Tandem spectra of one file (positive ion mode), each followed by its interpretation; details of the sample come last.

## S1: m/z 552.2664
strong (>30%): 69.0356 155.0703 [C8H11O3+] 173.0798 241.1056 259.1175 [C12H19O6+] 345.1549 [C16H25O8+] 449.2010 [C20H33O11+] 535.2324
medium (5-30%): 87.0482 277.1292 [C12H21O7+] 363.1657 [C16H27O9+] 363.1937 517.2228 552.2729
Which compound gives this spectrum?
Best ion formula, uncertain: C24H42NO13+. Another ion of the same compound would help confirm this. Retention 4.6 min.

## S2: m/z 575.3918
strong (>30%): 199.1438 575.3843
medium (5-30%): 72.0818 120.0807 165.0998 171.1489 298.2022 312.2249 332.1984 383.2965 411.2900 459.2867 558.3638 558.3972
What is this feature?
Mass differences fit NH3 to 558.3638. Fragments with one fitting formula: 120.0807 C8H10N+, 72.0818 C4H10N+. Often a marker: 120.0807 (phenylalanine immonium); isomers are possible. No formula scored well. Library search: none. Retention 4.8 min.

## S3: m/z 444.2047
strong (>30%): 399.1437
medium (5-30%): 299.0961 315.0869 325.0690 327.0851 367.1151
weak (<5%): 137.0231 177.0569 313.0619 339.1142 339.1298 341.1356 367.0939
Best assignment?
Candidate ion formulas, none certain: C24H30NO7+ 0.08. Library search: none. Retention 4.9 min.

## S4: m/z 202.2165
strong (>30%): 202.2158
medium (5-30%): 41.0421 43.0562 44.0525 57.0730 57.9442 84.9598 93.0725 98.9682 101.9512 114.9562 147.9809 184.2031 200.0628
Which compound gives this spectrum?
Best ion formula, uncertain: C12H28NO+. Retention 4.9 min.

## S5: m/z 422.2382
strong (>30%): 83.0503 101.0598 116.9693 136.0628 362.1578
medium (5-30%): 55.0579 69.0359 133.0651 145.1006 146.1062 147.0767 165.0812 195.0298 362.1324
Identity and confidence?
Fragments with one fitting formula: 145.1006 C11H13+, 83.0503 C5H7O+. No formula scored well. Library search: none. Retention 5.1 min.

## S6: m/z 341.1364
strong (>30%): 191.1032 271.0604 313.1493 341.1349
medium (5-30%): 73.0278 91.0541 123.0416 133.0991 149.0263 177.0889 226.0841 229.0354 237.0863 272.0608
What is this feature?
Fragments with one fitting formula: 91.0541 C7H7+, 73.0278 C3H5O2+. Often a marker: 91.0541 (benzyl or tropylium); isomers are possible. No formula scored well. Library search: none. Retention 5.1 min.

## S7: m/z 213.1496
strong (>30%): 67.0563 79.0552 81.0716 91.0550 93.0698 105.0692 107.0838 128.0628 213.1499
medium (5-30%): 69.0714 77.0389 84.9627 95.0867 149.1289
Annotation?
Best ion formula, uncertain: C12H21O3+. Another ion of the same compound would help confirm this. Retention 5.1 min.

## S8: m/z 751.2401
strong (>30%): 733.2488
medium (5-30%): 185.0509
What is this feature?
Best ion formula, uncertain: C40H40NaO13+. Another ion of the same compound would help confirm this. Retention 5.2 min.

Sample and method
Source given for the study: unidentified soil organisms
Mass spectrometer: TripleTOF 5600
Study design: Untargeted metabolomics of soil samples was used to study how soil metabolites change under different nitrogen deposition conditions.
Method: positive mode, TripleTOF 5600
Material: soil
Study: Nitrogen deposition soil samples
MassIVE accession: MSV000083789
